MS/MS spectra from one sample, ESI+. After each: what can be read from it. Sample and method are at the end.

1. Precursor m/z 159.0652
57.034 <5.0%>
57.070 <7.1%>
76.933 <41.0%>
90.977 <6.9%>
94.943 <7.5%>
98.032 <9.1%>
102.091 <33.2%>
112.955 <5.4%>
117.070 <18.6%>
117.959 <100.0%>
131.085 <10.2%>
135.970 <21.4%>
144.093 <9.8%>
Likely inorganic or metal-containing ion. A better scan would help confirm this. Retention time: 288 s.

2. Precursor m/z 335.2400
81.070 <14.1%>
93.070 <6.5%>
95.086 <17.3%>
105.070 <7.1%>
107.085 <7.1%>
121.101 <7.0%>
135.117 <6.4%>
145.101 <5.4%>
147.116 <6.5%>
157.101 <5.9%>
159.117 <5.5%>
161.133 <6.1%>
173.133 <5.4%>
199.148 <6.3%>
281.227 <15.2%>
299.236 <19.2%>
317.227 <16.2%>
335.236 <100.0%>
By mass alone: 121.101 C9H13+, 107.085 C8H11+, 105.070 C8H9+, 95.086 C7H11+, 81.070 C6H9+. Retention time: 293 s.

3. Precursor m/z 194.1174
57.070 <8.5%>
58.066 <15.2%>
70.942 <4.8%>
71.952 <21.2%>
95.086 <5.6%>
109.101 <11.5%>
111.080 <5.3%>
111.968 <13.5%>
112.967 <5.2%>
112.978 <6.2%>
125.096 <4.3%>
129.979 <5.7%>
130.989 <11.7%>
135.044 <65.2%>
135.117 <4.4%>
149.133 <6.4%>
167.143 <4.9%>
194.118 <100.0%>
Losses from the precursor: C3H9N to 135.044. Peaks explained: 135.044 C8H7O2+, 109.101 C8H13+, 58.066 C3H8N+, 57.070 C4H9+. C11H16NO2+; most likely C11H16NO2 as [M]+. No structure assigned. Retention time: 286 s.
Candidates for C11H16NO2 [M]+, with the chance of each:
- (4-carboxyphenyl)methyl-trimethylazanium, C[N+](C)(C)Cc1ccc(C(=O)O)cc1 48%
- (3-carboxyphenyl)methyl-trimethylazanium, C[N+](C)(C)Cc1cccc(C(=O)O)c1 3%
- other 49%

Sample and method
Species: Rattus
Mass spectrometer: Q Exactive
Preparation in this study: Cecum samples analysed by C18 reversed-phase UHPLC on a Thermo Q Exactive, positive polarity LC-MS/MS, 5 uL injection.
Material: cecum
Method: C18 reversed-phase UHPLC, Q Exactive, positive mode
Dataset: SEED - Rat Cecum
